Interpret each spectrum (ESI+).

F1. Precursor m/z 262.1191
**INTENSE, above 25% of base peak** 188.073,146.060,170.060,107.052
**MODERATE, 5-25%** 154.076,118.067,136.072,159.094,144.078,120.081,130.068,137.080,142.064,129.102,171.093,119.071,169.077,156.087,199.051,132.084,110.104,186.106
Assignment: Composition C13H16N3O3+; not identified further. RT 1.5 min.
Annotated peaks: 199.051: C11H7N2O2+ loss of C2H9NO | 171.093: C11H11N2+ loss of C2H5NO3 | 170.060: C11H8NO+ loss of C2H8N2O2 | 169.077: C11H9N2+ loss of C2H7NO3 | 146.060: C9H8NO+ | 144.078: C5H10N3O2+ | 136.072: C3H10N3O3+ | 120.081: C8H10N+

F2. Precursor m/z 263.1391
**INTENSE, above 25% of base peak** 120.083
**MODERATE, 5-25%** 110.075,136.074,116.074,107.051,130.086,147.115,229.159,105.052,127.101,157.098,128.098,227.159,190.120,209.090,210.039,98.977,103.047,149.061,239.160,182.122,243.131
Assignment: Tentative composition C14H19N2O3+. Some main peaks are unassigned, so the spectrum may be mixed. RT 2.4 min.

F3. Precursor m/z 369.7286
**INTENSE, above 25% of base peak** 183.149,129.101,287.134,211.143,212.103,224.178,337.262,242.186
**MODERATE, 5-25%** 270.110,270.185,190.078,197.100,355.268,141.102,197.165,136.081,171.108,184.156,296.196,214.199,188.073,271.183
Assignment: Not annotated. RT 2.8 min.

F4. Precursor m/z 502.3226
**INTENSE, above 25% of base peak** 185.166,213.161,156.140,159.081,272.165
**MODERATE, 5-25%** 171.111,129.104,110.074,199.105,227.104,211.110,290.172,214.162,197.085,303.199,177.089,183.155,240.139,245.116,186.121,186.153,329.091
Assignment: Fragments with one fitting formula: 156.140 C9H18NO+. RT 2.8 min.

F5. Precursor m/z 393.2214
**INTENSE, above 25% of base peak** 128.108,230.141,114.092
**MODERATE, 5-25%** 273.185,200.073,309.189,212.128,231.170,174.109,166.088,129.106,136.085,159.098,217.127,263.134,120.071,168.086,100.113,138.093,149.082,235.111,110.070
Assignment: Mass differences fit C6H10O5 to 231.170. Fragments with one fitting formula: 100.113 C6H14N+. RT 3.0 min.

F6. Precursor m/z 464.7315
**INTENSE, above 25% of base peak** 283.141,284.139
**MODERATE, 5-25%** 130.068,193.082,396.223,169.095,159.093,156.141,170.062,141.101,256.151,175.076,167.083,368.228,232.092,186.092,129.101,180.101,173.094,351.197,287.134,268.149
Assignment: Unknown. RT 3.2 min.

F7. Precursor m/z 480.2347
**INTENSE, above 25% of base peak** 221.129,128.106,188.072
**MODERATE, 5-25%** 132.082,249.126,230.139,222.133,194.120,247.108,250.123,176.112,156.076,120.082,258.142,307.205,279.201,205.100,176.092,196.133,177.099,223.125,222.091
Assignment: Fragments with one fitting formula: 132.082 C9H10N+, 120.082 C8H10N+. RT 3.4 min.

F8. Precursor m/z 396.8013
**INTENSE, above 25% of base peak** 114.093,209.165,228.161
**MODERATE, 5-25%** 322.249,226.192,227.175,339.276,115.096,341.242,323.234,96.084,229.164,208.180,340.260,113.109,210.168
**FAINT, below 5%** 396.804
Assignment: Fragments with one fitting formula: 114.093 C6H12NO+, 113.109 C6H13N2+. RT 3.5 min.

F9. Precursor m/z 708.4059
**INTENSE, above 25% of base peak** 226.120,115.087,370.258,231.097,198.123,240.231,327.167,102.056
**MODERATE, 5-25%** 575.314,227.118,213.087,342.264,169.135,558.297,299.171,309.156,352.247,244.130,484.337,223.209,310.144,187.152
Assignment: Fragments with one fitting formula: 115.087 C5H11N2O+, 102.056 C4H8NO2+. RT 5.3 min.

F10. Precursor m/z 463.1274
**INTENSE, above 25% of base peak** 299.061,225.041
**MODERATE, 5-25%** 223.062,300.062,281.049,226.044,224.073,208.034,355.064,285.005,283.016,303.016,171.109,226.021,187.078,208.182,307.118,419.131,286.001,283.046,279.070,225.013
Assignment: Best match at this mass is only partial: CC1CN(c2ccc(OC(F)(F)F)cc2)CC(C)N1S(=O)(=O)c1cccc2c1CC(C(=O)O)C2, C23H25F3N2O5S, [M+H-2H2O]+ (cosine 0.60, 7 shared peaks). RT 7.1 min.

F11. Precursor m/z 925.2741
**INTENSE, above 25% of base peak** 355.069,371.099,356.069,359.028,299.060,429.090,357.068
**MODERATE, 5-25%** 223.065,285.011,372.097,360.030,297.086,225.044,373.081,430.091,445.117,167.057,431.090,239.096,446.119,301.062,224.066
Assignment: Likely siloxane background ion. RT 9.9 min.

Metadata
Source: Bacillus subtilis
MS platform: maXis
Genotype: morphotype ML
Strain: EA-CB0015
Dataset: Morphotypes of Bacillus subtilis EA-CB0015
